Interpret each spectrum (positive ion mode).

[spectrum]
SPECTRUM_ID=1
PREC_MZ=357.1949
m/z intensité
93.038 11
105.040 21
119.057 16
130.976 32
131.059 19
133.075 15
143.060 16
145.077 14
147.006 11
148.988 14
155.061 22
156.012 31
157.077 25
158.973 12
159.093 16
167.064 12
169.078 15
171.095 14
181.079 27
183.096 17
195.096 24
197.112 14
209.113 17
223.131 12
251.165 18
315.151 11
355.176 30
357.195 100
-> Low-mass fragments fit 145.077 C9H9N2+, 143.060 C9H7N2+. Formula: undetermined. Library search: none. Retention 4.2 min.

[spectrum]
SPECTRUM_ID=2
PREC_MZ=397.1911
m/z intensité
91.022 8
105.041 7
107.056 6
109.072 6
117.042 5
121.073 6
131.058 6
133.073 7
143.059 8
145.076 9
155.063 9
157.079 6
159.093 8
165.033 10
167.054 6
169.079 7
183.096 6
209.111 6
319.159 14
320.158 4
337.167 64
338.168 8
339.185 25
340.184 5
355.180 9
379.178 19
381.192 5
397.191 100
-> Neutral losses: C2H2O to 355.180. Low-mass fragments fit 145.076 C9H9N2+. Formula: undetermined. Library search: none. Retention 4.2 min.

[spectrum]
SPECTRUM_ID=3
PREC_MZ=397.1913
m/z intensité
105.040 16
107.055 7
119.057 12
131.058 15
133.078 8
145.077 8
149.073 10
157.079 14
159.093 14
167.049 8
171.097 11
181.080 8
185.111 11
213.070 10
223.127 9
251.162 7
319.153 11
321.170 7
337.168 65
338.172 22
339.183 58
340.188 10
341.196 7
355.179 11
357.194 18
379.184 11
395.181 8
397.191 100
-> Neutral losses: C2H2O to 355.179, C2H4O2 to 337.168. Formula: undetermined. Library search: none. Retention 4.3 min.

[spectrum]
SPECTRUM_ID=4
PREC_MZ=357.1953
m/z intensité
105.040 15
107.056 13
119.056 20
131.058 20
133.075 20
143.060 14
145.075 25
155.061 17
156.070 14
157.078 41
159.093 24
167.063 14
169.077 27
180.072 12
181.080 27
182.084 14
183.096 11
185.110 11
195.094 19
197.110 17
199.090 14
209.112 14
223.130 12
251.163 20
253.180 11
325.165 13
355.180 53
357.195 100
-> Low-mass fragments fit 155.061 C10H7N2+, 143.060 C9H7N2+. Formula: undetermined. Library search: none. Retention 4.3 min.

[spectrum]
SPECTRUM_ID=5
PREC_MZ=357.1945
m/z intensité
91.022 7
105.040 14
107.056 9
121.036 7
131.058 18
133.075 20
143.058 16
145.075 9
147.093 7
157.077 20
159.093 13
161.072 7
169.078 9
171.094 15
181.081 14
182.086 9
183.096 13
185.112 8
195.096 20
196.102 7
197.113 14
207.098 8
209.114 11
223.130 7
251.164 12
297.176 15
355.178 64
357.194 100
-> Probably not a sample metabolite as such: iron adduct ion, FeC15H36NO3Na+. A better scan would help confirm this. Retention 4.3 min.

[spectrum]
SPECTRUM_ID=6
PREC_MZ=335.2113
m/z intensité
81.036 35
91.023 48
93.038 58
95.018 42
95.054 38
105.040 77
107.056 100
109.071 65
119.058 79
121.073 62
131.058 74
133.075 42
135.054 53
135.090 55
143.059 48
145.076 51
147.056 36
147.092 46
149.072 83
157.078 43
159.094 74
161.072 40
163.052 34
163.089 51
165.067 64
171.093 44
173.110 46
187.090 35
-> Low-mass fragments fit 147.092 C9H11N2+, 145.076 C9H9N2+. Formula: undetermined. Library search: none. Retention 4.3 min.

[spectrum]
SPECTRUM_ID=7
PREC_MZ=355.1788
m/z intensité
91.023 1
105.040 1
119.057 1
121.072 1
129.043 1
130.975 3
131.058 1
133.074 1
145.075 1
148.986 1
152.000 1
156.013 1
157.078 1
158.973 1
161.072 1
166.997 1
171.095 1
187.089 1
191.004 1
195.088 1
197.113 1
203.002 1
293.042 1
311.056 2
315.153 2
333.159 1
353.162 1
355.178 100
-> Formula: undetermined. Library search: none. Retention 4.3 min.

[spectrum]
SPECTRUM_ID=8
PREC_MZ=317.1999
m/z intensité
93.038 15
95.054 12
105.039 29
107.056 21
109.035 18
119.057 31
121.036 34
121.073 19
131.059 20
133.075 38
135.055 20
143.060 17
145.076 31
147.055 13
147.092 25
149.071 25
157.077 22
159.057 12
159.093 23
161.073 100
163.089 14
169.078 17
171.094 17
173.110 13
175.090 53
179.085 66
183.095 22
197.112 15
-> Low-mass fragments fit 147.092 C9H11N2+, 145.076 C9H9N2+, 143.060 C9H7N2+. Formula: undetermined. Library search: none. Retention 4.4 min.

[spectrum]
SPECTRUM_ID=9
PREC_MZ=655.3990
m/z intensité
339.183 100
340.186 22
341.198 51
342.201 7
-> The ion is C40H56NaO6+. Retention 4.4 min.

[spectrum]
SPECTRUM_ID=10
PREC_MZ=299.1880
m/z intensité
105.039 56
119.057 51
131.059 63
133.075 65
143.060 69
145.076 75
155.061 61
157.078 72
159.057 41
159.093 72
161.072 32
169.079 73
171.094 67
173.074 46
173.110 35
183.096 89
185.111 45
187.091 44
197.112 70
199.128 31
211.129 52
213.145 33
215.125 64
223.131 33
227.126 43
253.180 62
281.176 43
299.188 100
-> Neutral losses: H2O to 281.176. Low-mass fragments fit 145.076 C9H9N2+, 143.060 C9H7N2+. Formula: undetermined. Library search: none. Retention 4.4 min.

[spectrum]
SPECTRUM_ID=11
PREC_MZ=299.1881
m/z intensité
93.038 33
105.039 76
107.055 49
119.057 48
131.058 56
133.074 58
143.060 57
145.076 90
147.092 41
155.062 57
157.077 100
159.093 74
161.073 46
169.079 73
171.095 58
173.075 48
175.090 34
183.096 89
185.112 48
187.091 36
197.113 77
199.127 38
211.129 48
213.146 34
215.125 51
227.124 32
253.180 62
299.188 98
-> Low-mass fragments fit 147.092 C9H11N2+, 145.076 C9H9N2+, 143.060 C9H7N2+. Formula: undetermined. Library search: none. Retention 4.5 min.

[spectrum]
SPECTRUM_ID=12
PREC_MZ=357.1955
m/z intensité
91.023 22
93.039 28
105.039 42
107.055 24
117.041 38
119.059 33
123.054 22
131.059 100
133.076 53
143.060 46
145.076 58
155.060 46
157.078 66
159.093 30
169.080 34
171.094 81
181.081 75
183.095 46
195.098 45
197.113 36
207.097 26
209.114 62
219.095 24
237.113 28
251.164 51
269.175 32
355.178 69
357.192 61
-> Low-mass fragments fit 145.076 C9H9N2+, 133.076 C8H9N2+. Formula: undetermined. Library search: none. Retention 4.6 min.

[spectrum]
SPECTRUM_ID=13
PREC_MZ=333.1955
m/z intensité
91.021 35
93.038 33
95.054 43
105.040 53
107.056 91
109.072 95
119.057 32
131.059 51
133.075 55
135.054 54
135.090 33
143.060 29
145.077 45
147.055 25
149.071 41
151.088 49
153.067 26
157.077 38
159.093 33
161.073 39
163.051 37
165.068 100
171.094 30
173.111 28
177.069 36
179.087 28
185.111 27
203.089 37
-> Low-mass fragments fit 145.077 C9H9N2+. Formula: undetermined. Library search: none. Retention 4.6 min.

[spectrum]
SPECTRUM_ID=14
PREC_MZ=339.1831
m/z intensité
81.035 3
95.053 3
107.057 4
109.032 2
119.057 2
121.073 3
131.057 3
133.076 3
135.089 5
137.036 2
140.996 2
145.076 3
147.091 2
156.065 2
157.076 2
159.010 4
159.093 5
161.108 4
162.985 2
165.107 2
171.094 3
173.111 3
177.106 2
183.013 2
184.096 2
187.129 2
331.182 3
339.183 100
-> Low-mass fragments fit 157.076 C10H9N2+, 147.091 C9H11N2+, 145.076 C9H9N2+, 133.076 C8H9N2+. Formula: undetermined. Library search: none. Retention 4.8 min.

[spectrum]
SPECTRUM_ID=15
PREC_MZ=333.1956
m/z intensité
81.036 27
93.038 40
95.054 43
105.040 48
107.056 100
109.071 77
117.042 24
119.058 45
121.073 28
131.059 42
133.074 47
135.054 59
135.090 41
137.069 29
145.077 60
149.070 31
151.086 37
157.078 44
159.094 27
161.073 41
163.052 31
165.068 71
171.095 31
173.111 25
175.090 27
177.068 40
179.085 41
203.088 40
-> Low-mass fragments fit 151.086 C8H11N2O+. Formula: undetermined. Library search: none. Retention 4.8 min.

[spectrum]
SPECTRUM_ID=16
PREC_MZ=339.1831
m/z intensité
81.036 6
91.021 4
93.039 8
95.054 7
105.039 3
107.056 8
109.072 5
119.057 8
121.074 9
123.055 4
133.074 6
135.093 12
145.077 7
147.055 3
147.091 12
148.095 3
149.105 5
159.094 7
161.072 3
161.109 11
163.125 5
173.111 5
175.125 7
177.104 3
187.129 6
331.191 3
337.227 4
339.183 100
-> Low-mass fragments fit 147.091 C9H11N2+, 123.055 C6H7N2O+. Formula: undetermined. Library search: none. Retention 4.8 min.

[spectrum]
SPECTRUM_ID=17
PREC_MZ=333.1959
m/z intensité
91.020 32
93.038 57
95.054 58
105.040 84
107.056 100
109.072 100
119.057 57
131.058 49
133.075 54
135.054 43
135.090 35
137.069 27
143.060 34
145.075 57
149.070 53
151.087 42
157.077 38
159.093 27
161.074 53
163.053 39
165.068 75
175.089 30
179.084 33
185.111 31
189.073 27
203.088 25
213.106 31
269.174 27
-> Low-mass fragments fit 151.087 C8H11N2O+, 145.075 C9H9N2+, 143.060 C9H7N2+. Formula: undetermined. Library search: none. Retention 4.8 min.

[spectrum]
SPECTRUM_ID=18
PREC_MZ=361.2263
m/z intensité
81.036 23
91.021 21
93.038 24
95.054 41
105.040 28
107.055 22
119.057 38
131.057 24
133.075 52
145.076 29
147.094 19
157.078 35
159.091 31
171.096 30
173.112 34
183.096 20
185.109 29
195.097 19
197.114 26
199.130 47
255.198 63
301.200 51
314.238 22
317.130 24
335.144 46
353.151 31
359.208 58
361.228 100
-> Low-mass fragments fit 159.091 C10H11N2+, 145.076 C9H9N2+. Commonly read as 159.091 (tryptophan immonium), though other structures fit. Formula: undetermined. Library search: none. Retention 4.9 min.

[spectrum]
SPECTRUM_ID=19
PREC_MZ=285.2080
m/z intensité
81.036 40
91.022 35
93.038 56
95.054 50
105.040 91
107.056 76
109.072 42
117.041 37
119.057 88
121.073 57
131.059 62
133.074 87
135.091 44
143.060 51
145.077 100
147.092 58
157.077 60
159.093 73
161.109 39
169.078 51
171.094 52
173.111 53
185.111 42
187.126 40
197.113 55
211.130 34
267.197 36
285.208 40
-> Neutral losses: H2O to 267.197. Low-mass fragments fit 147.092 C9H11N2+, 143.060 C9H7N2+. Formula: undetermined. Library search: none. Retention 4.9 min.

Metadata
Source: Sarcophyton glaucum
MS platform: maXis
Preparation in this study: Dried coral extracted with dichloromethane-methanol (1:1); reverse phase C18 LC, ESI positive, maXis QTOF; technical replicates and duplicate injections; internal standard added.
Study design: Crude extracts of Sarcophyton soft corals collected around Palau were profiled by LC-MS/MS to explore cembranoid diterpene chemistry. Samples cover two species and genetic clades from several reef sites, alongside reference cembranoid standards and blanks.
Setting: West Channel
Material: soft coral crude extract
Method: C18 reverse phase, ESI positive, maXis
Extract: dichloromethane-methanol (1:1)
Latitude and longitude as deposited: 7.54 N, 134.47 E
Strain: S. glaucum clade F
Study: Sarcophyton coral samples from Palau
